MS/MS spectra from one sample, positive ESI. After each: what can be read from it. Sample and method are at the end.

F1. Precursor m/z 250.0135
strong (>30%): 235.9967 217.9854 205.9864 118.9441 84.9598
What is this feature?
Reads as inorganic or metal-containing ion. Confidence 0.65. It comes off at 3.9 min. Energy setting: 32.

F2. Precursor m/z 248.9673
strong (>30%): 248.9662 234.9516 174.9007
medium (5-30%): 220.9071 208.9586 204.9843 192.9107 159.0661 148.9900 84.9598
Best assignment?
Reads as inorganic or metal-containing ion. Confidence 0.80. The spectrum may be mixed. It comes off at 3.9 min. Energy setting: 32.

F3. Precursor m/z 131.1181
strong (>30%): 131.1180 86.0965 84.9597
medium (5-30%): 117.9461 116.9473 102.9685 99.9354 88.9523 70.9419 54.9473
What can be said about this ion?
Reads as inorganic or metal-containing ion. Confidence 0.80. The spectrum may be mixed. It comes off at 3.9 min. Energy setting: 32.

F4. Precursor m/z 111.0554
strong (>30%): 111.0561 [C5H7N2O+ precursor]
medium (5-30%): 97.0080 83.0607 [C4H7N2+] 83.0494 82.0527 68.0496 [C4H6N+] 55.0547 [C4H7+]
weak (<5%): 94.0284 [C5H4NO+] 93.0127 78.9968
Annotation?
Ion C5H7N2O+, likely [M+H]+ of C5H6N2O; structure open. Confidence 0.80. The spectrum may be mixed. It comes off at 3.9 min. Energy setting: 32.
Structure candidates for C5H6N2O [M+H]+, most likely first: Imidazole-4-acetaldehyde, O=CCc1c[nH]cn1 (0.25) | other (0.75)

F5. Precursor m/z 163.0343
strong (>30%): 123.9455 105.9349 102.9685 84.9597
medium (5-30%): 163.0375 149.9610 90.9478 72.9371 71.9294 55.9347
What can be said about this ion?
Reads as inorganic or metal-containing ion. Confidence 0.80. The spectrum may be mixed. It comes off at 3.9 min. Energy setting: 32.

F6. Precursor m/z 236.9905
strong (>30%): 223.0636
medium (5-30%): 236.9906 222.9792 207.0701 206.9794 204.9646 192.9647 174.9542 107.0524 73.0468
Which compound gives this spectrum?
Reads as siloxane background ion. Confidence 0.95. The spectrum may be mixed. It comes off at 4.0 min. Energy setting: 32.

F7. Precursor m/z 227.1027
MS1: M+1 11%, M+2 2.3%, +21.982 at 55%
strong (>30%): 227.1017 [C10H15N2O4+ precursor] 116.0707 [C5H10NO2+] 84.0444 [C4H6NO+]
medium (5-30%): 210.9890 209.0920 [C10H13N2O3+] 201.9245 183.9122 181.0974 [C9H13N2O2+] 90.9768 70.0652 [C4H8N+]
Which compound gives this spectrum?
Ion C10H15N2O4+, likely [M+H]+ of C10H14N2O4; structure open. Class: Carboxylic acids and derivatives. This scan alone may not settle the call. Confidence 0.93. It comes off at 4.0 min. Energy setting: 32.

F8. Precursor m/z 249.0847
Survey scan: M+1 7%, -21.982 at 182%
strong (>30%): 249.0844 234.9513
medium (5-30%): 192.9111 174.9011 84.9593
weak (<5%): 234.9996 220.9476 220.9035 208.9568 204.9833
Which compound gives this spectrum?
Ion formula probably C10H14N2NaO4+. This ion alone may not settle the call. It comes off at 4.0 min. Energy setting: 32.

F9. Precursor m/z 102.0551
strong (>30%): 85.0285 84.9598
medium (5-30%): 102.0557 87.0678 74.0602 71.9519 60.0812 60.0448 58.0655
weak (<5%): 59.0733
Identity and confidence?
Ion C4H8NO2+, likely [M+H]+ of C4H7NO2; structure open. The spectrum may be mixed. It comes off at 4.0 min. Energy setting: 32.

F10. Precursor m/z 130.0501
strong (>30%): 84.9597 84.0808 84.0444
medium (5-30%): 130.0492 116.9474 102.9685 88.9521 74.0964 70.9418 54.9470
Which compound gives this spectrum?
[M+H-H2O]+ of C5H9NO4, probably glutamic acid, NC(CCC(=O)O)C(=O)O. The spectrum may be mixed. It comes off at 4.0 min. Energy setting: 32.

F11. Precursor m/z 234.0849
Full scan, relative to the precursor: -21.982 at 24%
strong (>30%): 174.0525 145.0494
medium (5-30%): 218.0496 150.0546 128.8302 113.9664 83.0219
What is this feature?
Candidate ion formulas, none certain: C9H13N3NaO3+ (score 0.17, explains 73%). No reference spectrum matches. It comes off at 4.0 min. Energy setting: 32.

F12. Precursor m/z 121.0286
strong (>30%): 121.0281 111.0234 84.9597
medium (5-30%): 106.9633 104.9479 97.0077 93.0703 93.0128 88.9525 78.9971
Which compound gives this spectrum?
The ion is C7H5O2+. Possibly formed in the source. Much of the strong signal is not assigned to this ion. The spectrum may be mixed. It comes off at 4.0 min. Energy setting: 32.

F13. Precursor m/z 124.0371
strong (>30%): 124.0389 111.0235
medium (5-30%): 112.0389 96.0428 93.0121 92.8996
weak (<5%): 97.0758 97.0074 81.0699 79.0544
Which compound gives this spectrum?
Losses from the precursor: CO to 96.0428. No formula scored well. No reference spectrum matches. The spectrum may be mixed. It comes off at 4.0 min. Energy setting: 32.

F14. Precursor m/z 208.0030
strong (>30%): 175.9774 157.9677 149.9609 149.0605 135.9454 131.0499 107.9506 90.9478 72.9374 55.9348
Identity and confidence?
Reads as inorganic or metal-containing ion. Confidence 0.80. The spectrum may be mixed. It comes off at 4.0 min. Energy setting: 32.

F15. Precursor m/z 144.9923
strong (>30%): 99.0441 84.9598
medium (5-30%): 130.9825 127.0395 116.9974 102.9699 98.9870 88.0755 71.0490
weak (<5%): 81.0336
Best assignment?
Reads as inorganic or metal-containing ion. Confidence 0.80. The spectrum may be mixed. It comes off at 4.0 min. Energy setting: 32.

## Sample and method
Source: Homo sapiens
MS platform: Thermo Q Exactive HF-X Orbitrap
Preparation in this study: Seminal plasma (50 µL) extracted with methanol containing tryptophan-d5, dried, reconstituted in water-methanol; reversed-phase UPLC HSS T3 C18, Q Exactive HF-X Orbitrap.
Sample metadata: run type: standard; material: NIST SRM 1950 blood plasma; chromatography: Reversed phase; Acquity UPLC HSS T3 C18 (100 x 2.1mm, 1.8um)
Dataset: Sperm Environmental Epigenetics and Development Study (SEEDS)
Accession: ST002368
